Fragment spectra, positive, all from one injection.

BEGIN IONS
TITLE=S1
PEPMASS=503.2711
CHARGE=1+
84.0445 11 C4H6NO+
86.0965 66 C5H12N+
102.0550 11 C4H8NO2+
132.1019 23 C6H14NO2+
195.0762 2
197.1284 29 C10H17N2O2+
215.1393 40 C10H19N2O3+
225.1236 4
231.0975 3
241.0819 5 C10H13N2O5+
243.1340 100 C11H19N2O4+
259.0921 3
261.1443 12 C11H21N2O5+
372.1769 12 C16H26N3O7+
503.2709 3 C22H39N4O9+ precursor
END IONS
Tentatively CC(C)CC(N)C(=O)NC(CCC(=O)O)C(=O)NC(CCC(=O)O)C(=O)NC(CC(C)C)C(=O)O or a related isomer (C22H38N4O9, [M+H]+). Class: Polypeptides. Observed at 2.2 min.
Possible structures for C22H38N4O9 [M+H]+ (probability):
- CC(C)CC(N)C(=O)NC(CCC(=O)O)C(=O)NC(CCC(=O)O)C(=O)NC(CC(C)C)C(=O)O (0.34)
- none of these (0.66)

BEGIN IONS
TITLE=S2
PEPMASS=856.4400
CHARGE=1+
86.0965 8 C5H12N+
102.0549 6 C4H8NO2+
127.0865 10 C6H11N2O+
141.1021 3
148.0602 2
155.0815 51 C7H11N2O2+
169.0971 3
185.1649 4
186.1237 14 C8H16N3O2+
187.0713 4 C7H11N2O4+
197.1283 7 C10H17N2O2+
213.1593 3
214.1186 3
215.1393 3
243.1340 6 C11H19N2O4+
247.1291 4 C10H19N2O5+
254.1495 2
256.1290 14 C11H18N3O4+
284.1238 100 C12H18N3O5+
300.1549 7 C13H22N3O5+
351.2026 2
369.2133 22
383.1937 2
397.2083 36
468.2818 5
496.2766 13
593.2914 2
610.3202 5
643.3297 47 C28H47N6O11+
709.3888 4
END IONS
Ion C37H62N9O14+, likely [M+H]+ of C37H61N9O14; structure open. Observed at 2.2 min.

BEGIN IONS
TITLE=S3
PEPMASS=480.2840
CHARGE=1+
86.0966 24 C5H12N+
110.0713 5 C5H8N3+
116.0707 14 C5H10NO2+
120.0811 9 C8H10N+
127.0867 20 C6H11N2O+
155.0815 100 C7H11N2O2+
158.1178 25 C8H16NO2+
166.0866 9 C9H12NO2+
173.1293 4
183.0765 5 C8H11N2O3+
183.1493 98 C10H19N2O+
186.1240 5 C8H16N3O2+
204.1235 12
211.1441 15 C11H19N2O2+
231.1125 5 C13H15N2O2+
240.1707 22 C12H22N3O2+
252.1339 36 C12H18N3O3+
268.1664 9 C13H22N3O3+
277.1187 7 C14H17N2O4+
326.2075 4
337.2234 94 C17H29N4O3+
365.2187 74 C18H29N4O4+
480.2832 27 C23H38N5O6+ precursor
END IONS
Ion C23H38N5O6+, likely [M+H]+ of C23H37N5O6; structure open. This scan alone may not settle the call. Observed at 2.2 min.
Possible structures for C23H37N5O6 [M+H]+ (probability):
- CCC(C)C(NC(=O)C1CCCN1C(=O)CNC(=O)C1CCCN1)C(=O)N1CCCC1C(=O)O (0.46)
- CC(C)CC(NC(=O)C1CCCN1C(=O)CNC(=O)C1CCCN1)C(=O)N1CCCC1C(=O)O (in silico) (0.03)
- none of these (0.51)

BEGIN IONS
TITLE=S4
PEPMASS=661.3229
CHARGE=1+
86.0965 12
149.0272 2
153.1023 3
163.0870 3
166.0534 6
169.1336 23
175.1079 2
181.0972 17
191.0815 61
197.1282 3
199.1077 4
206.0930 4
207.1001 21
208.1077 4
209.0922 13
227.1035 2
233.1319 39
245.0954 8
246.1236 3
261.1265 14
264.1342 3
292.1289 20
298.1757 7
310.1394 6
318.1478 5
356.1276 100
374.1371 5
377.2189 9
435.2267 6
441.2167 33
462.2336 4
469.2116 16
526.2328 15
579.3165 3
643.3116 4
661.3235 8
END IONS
Fragments with one fitting formula: 169.1336 C9H17N2O+, 86.0965 C5H12N+. Tentative formulas, best first: C36H45N4O8+ (97% of fragment height). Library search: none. Observed at 2.2 min.

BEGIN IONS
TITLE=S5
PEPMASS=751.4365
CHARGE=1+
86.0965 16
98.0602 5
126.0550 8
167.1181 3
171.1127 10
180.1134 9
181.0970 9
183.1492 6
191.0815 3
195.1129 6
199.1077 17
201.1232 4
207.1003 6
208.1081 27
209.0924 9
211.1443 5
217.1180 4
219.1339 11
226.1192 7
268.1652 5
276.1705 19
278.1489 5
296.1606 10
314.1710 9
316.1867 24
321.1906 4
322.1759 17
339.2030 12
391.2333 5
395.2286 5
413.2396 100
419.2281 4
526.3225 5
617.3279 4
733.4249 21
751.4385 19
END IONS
Precursor loses H2O to 733.4249. Fragments with one fitting formula: 171.1127 C8H15N2O2+, 126.0550 C6H8NO2+, 98.0602 C5H8NO+, 86.0965 C5H12N+. Possible markers: 86.0965 (leucine or isoleucine immonium). Formula: undetermined. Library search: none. Observed at 2.2 min.

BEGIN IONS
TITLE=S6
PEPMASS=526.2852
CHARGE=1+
86.0965 7 C5H12N+
110.0715 2
126.0550 2
140.0708 4
169.1337 100 C9H17N2O+
171.1133 2
183.1494 11 C10H19N2O+
195.0767 2
197.1284 34 C10H17N2O2+
199.1074 4
211.1440 8 C11H19N2O2+
217.1555 5 C10H21N2O3+
219.1344 3
235.1550 4
236.1586 3
264.1324 4
266.1137 9 C12H16N3O4+
292.1293 16 C14H18N3O4+
310.1395 23 C14H20N3O5+
314.2071 35 C15H28N3O4+
316.1863 6 C14H26N3O5+
337.1874 3
381.2137 23 C18H29N4O5+
409.2072 13 C19H29N4O6+
413.2390 10 C19H33N4O6+
END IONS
Ion C24H40N5O8+, likely [M+H]+ of C24H39N5O8; structure open. Observed at 2.2 min.
Possible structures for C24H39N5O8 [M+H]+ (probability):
- CC(C)C(NC(=O)C(NC(=O)C1CCCN1C(=O)C(NC(=O)C1CCC(=O)N1)C(C)O)C(C)C)C(=O)O (in silico) (0.15)
- none of these (0.85)

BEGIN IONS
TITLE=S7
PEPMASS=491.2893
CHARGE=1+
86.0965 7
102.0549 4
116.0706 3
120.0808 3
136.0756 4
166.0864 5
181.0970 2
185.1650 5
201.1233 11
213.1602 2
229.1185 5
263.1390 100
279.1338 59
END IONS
Fragments with one fitting formula: 86.0965 C5H12N+. Tentative formulas, best first: C30H39N2O4+ (98% of fragment height). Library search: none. Observed at 2.3 min.

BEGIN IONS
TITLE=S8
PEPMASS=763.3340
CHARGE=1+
84.0809 38 C5H10N+
101.1076 5 C5H13N2+
129.1022 47 C6H13N2O+
130.0864 14 C6H12NO2+
138.0552 2
147.1128 31 C6H15N2O2+
166.0503 2
184.0603 26 C8H10NO4+
194.0448 5 C9H8NO4+
209.1290 6 C11H17N2O2+
212.0554 88 C9H10NO5+
217.1337 25 C13H17N2O+
226.1189 3
226.1551 28 C11H20N3O2+
244.1657 100 C11H22N3O3+
276.0534 40 C10H14NO6S+
281.1129 8 C13H17N2O5+
309.1075 18 C14H17N2O6+
345.1115 43
373.1056 17
428.1823 19
492.1800 9 C23H30N3O7S+
520.1770 2
699.3347 65 C34H47N6O10+ loss of CH4OS
763.3326 100 C35H51N6O11S+ precursor
END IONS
Tentative composition C35H51N6O11S+. Observed at 2.3 min.

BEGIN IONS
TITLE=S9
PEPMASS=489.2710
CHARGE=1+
86.0965 26 C5H12N+
91.0543 2
98.0600 10 C5H8NO+
116.0706 45 C5H10NO2+
119.0491 4
126.0550 7 C6H8NO2+
136.0757 100 C8H10NO+
183.1492 68 C10H19N2O+
211.1442 82 C11H19N2O2+
233.1285 67 C13H17N2O2+
245.1289 3
261.1233 45 C14H17N2O3+
262.1072 3
279.1337 47 C14H19N2O4+
374.2076 37 C20H28N3O4+
376.1869 17 C19H26N3O5+
489.2707 46 C25H37N4O6+ precursor
END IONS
Tentatively CC(C)CC(N)C(=O)N1CCCC1C(=O)NC(Cc1ccc(O)cc1)C(=O)N1CCCC1C(=O)O or a related isomer (C25H36N4O6, [M+H]+). Observed at 2.3 min.
Possible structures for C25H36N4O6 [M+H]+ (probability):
- CC(C)CC(N)C(=O)N1CCCC1C(=O)NC(Cc1ccc(O)cc1)C(=O)N1CCCC1C(=O)O (0.34)
- CCC(C)C(N)C(=O)N1CCCC1C(=O)NC(Cc1ccc(O)cc1)C(=O)N1CCCC1C(=O)O (in silico) (0.06)
- none of these (0.60)

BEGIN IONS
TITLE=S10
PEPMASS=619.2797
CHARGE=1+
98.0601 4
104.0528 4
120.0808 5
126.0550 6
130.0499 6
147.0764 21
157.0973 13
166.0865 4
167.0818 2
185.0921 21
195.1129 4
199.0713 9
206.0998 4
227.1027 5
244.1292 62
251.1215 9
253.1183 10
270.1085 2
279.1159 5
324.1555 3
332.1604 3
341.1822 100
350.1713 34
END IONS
Fragments with one fitting formula: 157.0973 C7H13N2O2+, 147.0764 C5H11N2O3+, 130.0499 C5H8NO3+, 126.0550 C6H8NO2+. Tentative formulas, best first: C30H43N4O8S+ (100% of fragment height). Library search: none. Observed at 2.3 min.

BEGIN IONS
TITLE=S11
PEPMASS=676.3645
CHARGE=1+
86.0965 1 C5H12N+
120.0807 1 C8H10N+
197.1285 1 C10H17N2O2+
217.1341 1 C13H17N2O+
222.1215 2 C9H17N3NaO2+
235.1058 1 C10H16N2NaO3+
302.1835 4
348.1906 2
365.1795 3
387.2364 5
445.2078 2 C22H29N4O6+
449.2369 1
462.2325 12
512.2825 3
529.3106 18
557.3043 2 C26H42N6NaO6+
558.2911 2
575.3167 16 C26H44N6NaO7+
597.3367 2 C29H46N6NaO6+ loss of CH5NO3
614.3637 12 C29H49N7NaO6+ loss of CH2O3
615.3121 1
632.3381 2
658.3566 3
659.3382 5 C30H48N6NaO9+ loss of NH3
676.3649 100 C30H51N7NaO9+ precursor
END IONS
Tentatively CCC(C)C(NC(=O)C(N)CC(N)=O)C(=O)N1CCCC1C(=O)N1CCCC1C(=O)NC(CC(C)C)C(=O)NC(C(=O)O)C(C)O or a related isomer (C30H51N7O9, [M+Na]+). Observed at 2.3 min.
Possible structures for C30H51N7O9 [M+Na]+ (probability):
- CCC(C)C(NC(=O)C(N)CC(N)=O)C(=O)N1CCCC1C(=O)N1CCCC1C(=O)NC(CC(C)C)C(=O)NC(C(=O)O)C(C)O (0.53)
- CC(C)CC(NC(=O)C1CCCN1C(=O)C1CCCN1C(=O)C(CC(C)C)NC(=O)C(N)CC(N)=O)C(=O)NC(C(=O)O)C(C)O (0.07)
- none of these (0.40)

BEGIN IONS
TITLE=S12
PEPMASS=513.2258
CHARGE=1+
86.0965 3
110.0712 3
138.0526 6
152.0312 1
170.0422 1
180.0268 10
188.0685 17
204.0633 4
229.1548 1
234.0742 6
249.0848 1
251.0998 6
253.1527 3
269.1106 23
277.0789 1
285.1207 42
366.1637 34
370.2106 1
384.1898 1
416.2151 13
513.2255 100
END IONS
Fragments with one fitting formula: 110.0712 C5H8N3+, 86.0965 C5H12N+. Formula: undetermined. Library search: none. Observed at 2.3 min.

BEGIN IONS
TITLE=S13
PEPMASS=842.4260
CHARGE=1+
86.0965 48 C5H12N+
115.0869 4
132.1035 2
167.0813 18 C8H11N2O2+
183.1492 79 C10H19N2O+
184.1085 15 C8H14N3O2+
195.0765 14 C9H11N2O3+
195.1920 3
201.1239 3
203.0662 4 C7H11N2O5+
211.1439 35 C11H19N2O2+
212.1031 100 C9H14N3O3+
229.1549 4 C11H21N2O3+
264.1316 3
298.1767 2
300.1192 5 C12H18N3O6+
309.1546 9
316.1527 5 C14H18N7O2+
316.1865 51 C14H26N3O5+
319.2259 2
377.2207 3
394.2440 4
413.2036 2
422.2415 18
481.3026 3
527.2846 48
555.6264 2
665.6383 3
737.3741 5 C34H53N6O12+
842.4274 4 C36H60N9O14+ precursor
END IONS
Tentative composition C36H60N9O14+. Observed at 2.3 min.

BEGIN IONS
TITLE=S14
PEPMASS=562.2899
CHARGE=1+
104.0529 26 C4H10NS+
130.0863 4 C6H12NO2+
141.0658 3
157.0972 2
175.1079 4 C7H15N2O3+
183.1492 2
185.0921 14 C8H13N2O3+
203.1024 5 C8H15N2O4+
229.1548 100 C11H21N2O3+
316.1326 5 C13H22N3O4S+
360.1955 8 C16H30N3O4S+
415.2680 3
461.2741 3
END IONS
Ion C24H44N5O8S+, likely [M+H]+ of C24H43N5O8S; structure open. Observed at 2.3 min.

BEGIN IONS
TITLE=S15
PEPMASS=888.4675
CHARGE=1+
86.0966 78 C5H12N+
87.0553 5 C3H7N2O+
140.0708 7 C7H10NO2+
155.0816 5 C7H11N2O2+
168.0651 6 C8H10NO3+
171.1130 41 C8H15N2O2+
181.0972 100 C9H13N2O2+
183.1498 4 C10H19N2O+
187.1440 15 C9H19N2O2+
197.1284 10 C10H17N2O2+
199.0707 4 C8H11N2O4+
199.1078 61 C9H15N2O3+
203.1028 37 C8H15N2O4+
215.1394 7 C10H19N2O3+
216.0983 17 C8H14N3O4+
217.0821 14 C8H13N2O5+
225.1237 5 C11H17N2O3+
228.1344 12 C10H18N3O3+
231.0978 65 C9H15N2O5+
234.1087 12 C8H16N3O5+
284.1977 6 C14H26N3O3+
294.1812 34 C15H24N3O3+
312.1913 17 C15H26N3O4+
329.1819 10
330.1663 4
344.1824 12
426.2355 19
427.2204 6
524.2703 12
527.2861 11
528.2652 5
542.2823 11
545.2933 100
637.3555 15
655.3691 12
658.3738 6
END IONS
Ion C38H66N9O15+, likely [M+H]+ of C38H65N9O15; structure open. Observed at 2.4 min.

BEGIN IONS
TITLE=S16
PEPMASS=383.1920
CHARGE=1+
82.0652 3
84.0810 6 C5H10N+
86.0966 6 C5H12N+
102.0548 6 C4H8NO2+
109.0761 100 C6H9N2+
114.0553 6 C5H8NO2+
116.0707 2
118.0861 7 C5H12NO2+
130.0862 10 C6H12NO2+
165.0041 6
180.0387 3
183.1128 41 C9H15N2O2+
195.1132 8 C10H15N2O2+
211.1078 92 C10H15N2O3+
213.1242 3
238.1183 15 C11H16N3O3+
239.1029 59 C11H15N2O4+
241.1176 5 C11H17N2O4+
253.0673 13
257.1130 3
259.1294 24 C11H19N2O5+
266.1141 24 C12H16N3O4+
338.1721 7 C16H24N3O5+ loss of CH3NO
356.1819 92 C16H26N3O6+ loss of HCN
365.1188 3
END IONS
Ion C17H27N4O6+, likely [M+H]+ of C17H26N4O6; structure open. Observed at 2.4 min.

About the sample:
The study covers: Pseudomonas, Bacillus
Mass spectrometer: Q Exactive
This injection: medium: LB; time: 96 hours
Project: Pseud Bac timecourse
